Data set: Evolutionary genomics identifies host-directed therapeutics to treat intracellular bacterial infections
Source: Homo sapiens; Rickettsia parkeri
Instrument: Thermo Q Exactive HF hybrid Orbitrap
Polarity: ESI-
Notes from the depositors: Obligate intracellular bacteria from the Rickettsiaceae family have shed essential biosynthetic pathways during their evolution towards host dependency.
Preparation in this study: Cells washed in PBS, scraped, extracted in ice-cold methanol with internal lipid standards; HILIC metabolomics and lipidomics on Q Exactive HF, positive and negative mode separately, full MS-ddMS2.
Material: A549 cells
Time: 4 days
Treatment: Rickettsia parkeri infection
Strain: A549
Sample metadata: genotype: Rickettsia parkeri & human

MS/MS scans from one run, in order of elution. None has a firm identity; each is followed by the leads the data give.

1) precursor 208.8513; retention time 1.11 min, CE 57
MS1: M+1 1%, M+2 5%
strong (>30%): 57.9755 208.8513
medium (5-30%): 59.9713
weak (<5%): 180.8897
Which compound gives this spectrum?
Likely inorganic or metal-containing ion.

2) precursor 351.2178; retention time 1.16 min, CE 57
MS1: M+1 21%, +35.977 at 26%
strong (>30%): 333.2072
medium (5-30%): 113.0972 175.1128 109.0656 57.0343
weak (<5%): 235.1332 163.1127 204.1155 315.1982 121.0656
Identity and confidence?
Tentatively 13,14-dihydro-15-keto Prostaglandin D2, CCCCCC(=O)CCC1C(=O)CC(O)C1CC=CCCCC(=O)O (C20H32O5, [M-H]-). Class: Fatty Acyls.
Chance of each structure for C20H32O5 [M-H]-: 13,14-dihydro-15-keto Prostaglandin D2, CCCCCC(=O)CCC1C(=O)CC(O)C1CC=CCCCC(=O)O, p=0.58 | other, p=0.42
Peak assignments: m/z 333.2072 C20H29O4- | m/z 235.1332 C14H19O3- | m/z 175.1128 C12H15O- | m/z 163.1127 C11H15O- | m/z 113.0972 C7H13O- | m/z 109.0656 C7H9O- | m/z 57.0343 C3H5O-

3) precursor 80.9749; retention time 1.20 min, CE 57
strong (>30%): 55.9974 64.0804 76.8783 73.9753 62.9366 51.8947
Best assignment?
Likely inorganic or metal-containing ion.

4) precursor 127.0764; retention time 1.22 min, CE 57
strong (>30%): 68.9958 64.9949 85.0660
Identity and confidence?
Composition C7H11O2-; not identified further. Much of the strong signal is not assigned to this ion. The spectrum may be mixed.

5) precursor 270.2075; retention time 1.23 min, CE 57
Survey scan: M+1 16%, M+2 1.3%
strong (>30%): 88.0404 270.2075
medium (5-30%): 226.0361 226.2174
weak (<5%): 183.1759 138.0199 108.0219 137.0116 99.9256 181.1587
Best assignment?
Likely N-Dodecanoyl-N-methylglycine, CCCCCCCCCCCC(=O)N(C)CC(=O)O or a close isomer (C15H29NO3, [M-H]-). Class: Carboxylic acids and derivatives.
Chance of each structure for C15H29NO3 [M-H]-: N-Dodecanoyl-N-methylglycine, CCCCCCCCCCCC(=O)N(C)CC(=O)O, p=0.80 | 2-(dodecanoylamino)propanoic acid, CCCCCCCCCCCC(=O)NC(C)C(=O)O, p=0.06 | other, p=0.14
Peak assignments: m/z 270.2075 precursor | m/z 226.2174 C14H28NO- | m/z 88.0404 C3H6NO2-

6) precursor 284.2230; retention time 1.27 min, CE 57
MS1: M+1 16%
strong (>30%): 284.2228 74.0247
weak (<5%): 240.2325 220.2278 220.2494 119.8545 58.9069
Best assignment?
Tentatively Gly-C14:0, CCCCCCCCCCCCCC(=O)NCC(=O)O or a related isomer (C16H31NO3, [M-H]-). Class: Carboxylic acids and derivatives.
Chance of each structure for C16H31NO3 [M-H]-: Gly-C14:0, CCCCCCCCCCCCCC(=O)NCC(=O)O, p=0.55 | other, p=0.45
Peak assignments: m/z 284.2228 precursor | m/z 74.0247 C2H4NO2-

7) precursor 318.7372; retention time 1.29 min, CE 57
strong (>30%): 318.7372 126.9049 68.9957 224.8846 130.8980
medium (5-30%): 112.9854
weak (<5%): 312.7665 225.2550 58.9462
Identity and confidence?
Likely inorganic or metal-containing ion.

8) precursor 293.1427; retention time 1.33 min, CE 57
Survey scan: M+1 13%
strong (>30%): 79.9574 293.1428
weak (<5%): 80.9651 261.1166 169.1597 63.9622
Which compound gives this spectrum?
C13H25O5S-; most likely C13H26O5S as [M-H]-. No structure assigned.
Chance of each structure for C13H26O5S [M-H]-: 1-methoxy-1-oxododecane-2-sulfonic acid, CCCCCCCCCCC(C(=O)OC)S(=O)(=O)O, p=0.22 | 12-methoxy-12-oxododecane-4-sulfonic acid, CCCC(CCCCCCCC(=O)OC)S(=O)(=O)O, p=0.09 | 12-methoxy-12-oxododecane-5-sulfonic acid, CCCCC(CCCCCCC(=O)OC)S(=O)(=O)O, p=0.04 | CCCCOC1OC(CS(=O)(=O)O)C(C)C(C)C1C, p=0.03 | other, p=0.62

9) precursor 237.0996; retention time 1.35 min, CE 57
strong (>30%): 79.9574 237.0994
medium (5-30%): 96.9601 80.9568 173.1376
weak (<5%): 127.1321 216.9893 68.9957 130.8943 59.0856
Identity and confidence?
C9H18NO4S-; most likely C9H19NO4S as [M-H]-. No structure assigned. What was isolated is the M+1 isotope of that ion.

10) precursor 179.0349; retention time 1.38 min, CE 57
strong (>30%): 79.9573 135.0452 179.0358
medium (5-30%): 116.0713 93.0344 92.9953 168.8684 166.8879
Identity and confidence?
C9H7O4-; most likely C9H8O4 as [M-H]-. No structure assigned.

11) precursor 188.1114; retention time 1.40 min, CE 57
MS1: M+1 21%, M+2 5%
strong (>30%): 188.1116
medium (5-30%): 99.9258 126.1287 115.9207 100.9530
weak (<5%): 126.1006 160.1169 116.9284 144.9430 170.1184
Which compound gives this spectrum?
Mass differences fit CO to 160.1169.

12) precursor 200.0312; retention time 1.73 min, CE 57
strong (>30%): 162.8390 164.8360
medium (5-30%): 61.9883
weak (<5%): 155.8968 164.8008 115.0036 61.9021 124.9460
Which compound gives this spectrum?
Likely inorganic or metal-containing ion. The spectrum may be mixed.

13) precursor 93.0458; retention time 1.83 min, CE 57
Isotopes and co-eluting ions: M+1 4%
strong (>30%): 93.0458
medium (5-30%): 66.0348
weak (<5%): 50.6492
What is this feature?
Composition C5H5N2-; not identified further. Possibly formed in the source.
Peak assignments: m/z 93.0458 precursor | m/z 66.0348 C4H4N-

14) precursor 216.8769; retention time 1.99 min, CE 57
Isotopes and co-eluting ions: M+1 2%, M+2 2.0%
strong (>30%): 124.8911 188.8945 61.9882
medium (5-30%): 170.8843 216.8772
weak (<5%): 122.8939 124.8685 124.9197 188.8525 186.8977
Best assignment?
Likely inorganic or metal-containing ion.

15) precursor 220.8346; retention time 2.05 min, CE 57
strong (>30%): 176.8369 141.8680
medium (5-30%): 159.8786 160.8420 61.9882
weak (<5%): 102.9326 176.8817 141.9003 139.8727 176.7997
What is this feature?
Likely inorganic or metal-containing ion.

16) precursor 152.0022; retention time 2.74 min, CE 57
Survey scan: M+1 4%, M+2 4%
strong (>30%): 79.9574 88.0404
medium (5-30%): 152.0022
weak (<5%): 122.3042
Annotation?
C3H6NO4S-; most likely C3H7NO4S as [M-H]-. No structure assigned.
Chance of each structure for C3H7NO4S [M-H]-: 2-amino-1-oxopropane-1-sulfonic acid, CC(N)C(=O)S(=O)(=O)O, p=0.22 | dimethylamino(oxo)methanesulfonic acid, CN(C)C(=O)S(=O)(=O)O, p=0.11 | 2-(methylamino)-2-oxoethanesulfonic acid, CNC(=O)CS(=O)(=O)O, p=0.06 | other, p=0.61
Peak assignments: m/z 152.0022 precursor | m/z 88.0404 C3H6NO2-

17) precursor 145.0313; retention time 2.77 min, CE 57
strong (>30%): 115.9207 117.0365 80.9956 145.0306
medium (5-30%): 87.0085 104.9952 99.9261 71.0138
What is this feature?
Mass differences fit CO to 117.0365. The spectrum may be mixed.

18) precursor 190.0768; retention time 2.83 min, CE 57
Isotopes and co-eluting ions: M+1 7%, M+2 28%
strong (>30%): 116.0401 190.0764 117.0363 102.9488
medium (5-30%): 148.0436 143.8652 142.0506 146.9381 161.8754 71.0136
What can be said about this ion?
Unassigned.

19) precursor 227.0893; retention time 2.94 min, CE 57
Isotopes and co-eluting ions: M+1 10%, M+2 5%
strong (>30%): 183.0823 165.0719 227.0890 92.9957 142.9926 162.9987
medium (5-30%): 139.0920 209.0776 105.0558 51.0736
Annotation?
Mass differences fit H2O to 209.0776.

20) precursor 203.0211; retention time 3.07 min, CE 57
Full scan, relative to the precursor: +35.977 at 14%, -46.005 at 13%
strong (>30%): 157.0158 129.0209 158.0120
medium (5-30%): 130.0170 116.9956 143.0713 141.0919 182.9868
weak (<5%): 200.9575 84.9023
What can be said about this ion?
Mass differences fit CH2O2 to 157.0158, C2H2O3 to 129.0209.

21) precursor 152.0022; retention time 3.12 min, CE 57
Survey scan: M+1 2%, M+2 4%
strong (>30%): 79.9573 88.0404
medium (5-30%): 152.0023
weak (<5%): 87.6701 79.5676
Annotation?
C3H6NO4S-; most likely C3H7NO4S as [M-H]-. No structure assigned.
Chance of each structure for C3H7NO4S [M-H]-: 2-amino-1-oxopropane-1-sulfonic acid, CC(N)C(=O)S(=O)(=O)O, p=0.22 | dimethylamino(oxo)methanesulfonic acid, CN(C)C(=O)S(=O)(=O)O, p=0.11 | 2-(methylamino)-2-oxoethanesulfonic acid, CNC(=O)CS(=O)(=O)O, p=0.06 | other, p=0.61
Peak assignments: m/z 152.0023 precursor | m/z 88.0404 C3H6NO2-

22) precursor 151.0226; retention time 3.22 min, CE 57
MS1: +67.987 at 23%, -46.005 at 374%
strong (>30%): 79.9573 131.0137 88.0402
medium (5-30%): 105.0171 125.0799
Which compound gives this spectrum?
Mass differences fit CH2O2 to 105.0171.

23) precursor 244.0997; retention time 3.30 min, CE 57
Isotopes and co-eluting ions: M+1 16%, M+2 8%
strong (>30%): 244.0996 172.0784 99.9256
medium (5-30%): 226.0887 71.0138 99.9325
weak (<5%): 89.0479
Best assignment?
Mass differences fit H2O to 226.0887.

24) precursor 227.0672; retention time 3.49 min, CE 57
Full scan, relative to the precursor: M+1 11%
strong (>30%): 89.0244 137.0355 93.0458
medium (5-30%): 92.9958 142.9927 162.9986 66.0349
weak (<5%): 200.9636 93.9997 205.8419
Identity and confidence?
Ion formula probably C9H11N2O5-.
Peak assignments: m/z 137.0355 C6H5N2O2- | m/z 93.0458 C5H5N2- | m/z 89.0244 C3H5O3- | m/z 66.0349 C4H4N-

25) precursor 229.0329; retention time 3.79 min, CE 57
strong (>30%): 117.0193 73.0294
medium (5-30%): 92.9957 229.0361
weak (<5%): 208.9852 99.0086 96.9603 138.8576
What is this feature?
Ion formula probably C9H9O7-.
Peak assignments: m/z 229.0361 precursor | m/z 117.0193 C4H5O4- | m/z 73.0294 C3H5O2-

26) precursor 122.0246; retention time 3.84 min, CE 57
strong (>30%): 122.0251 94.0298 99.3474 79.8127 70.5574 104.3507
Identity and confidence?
Composition C6H4NO2-; not identified further. A better scan would help confirm this. Much of the strong signal is not assigned to this ion.

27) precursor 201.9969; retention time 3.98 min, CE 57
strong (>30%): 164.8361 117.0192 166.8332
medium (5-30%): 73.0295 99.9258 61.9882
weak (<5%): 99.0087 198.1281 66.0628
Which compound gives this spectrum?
Not annotated.

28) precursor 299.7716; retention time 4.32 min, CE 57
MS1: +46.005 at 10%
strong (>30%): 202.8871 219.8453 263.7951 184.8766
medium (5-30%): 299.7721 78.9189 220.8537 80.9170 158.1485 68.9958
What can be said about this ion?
Likely inorganic or metal-containing ion.

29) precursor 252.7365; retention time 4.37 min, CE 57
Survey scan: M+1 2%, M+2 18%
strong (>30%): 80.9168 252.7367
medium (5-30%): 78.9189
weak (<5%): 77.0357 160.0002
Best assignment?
Likely inorganic or metal-containing ion.

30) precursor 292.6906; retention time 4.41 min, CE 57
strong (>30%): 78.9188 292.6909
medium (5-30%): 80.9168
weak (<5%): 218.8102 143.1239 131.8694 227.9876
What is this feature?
Likely inorganic or metal-containing ion.

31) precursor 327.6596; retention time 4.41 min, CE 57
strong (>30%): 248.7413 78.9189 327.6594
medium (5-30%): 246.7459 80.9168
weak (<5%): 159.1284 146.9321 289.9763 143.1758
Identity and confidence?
Likely inorganic or metal-containing ion.

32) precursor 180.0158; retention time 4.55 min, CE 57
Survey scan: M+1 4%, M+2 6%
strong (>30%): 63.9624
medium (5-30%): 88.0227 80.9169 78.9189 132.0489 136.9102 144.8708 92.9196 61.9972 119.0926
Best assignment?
Tentative formulas, best first: C5H10NO2S2- (score 0.30, explains 40%).

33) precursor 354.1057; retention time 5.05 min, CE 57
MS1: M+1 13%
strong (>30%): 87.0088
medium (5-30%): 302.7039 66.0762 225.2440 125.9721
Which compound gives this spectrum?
No annotation.

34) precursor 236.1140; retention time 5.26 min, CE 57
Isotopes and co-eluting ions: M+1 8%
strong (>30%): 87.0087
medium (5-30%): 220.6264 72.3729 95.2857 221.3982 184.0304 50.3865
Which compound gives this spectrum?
Composition C9H18NO6-; not identified further. A better scan would help confirm this.
Peak assignments: m/z 87.0087 C3H3O3-
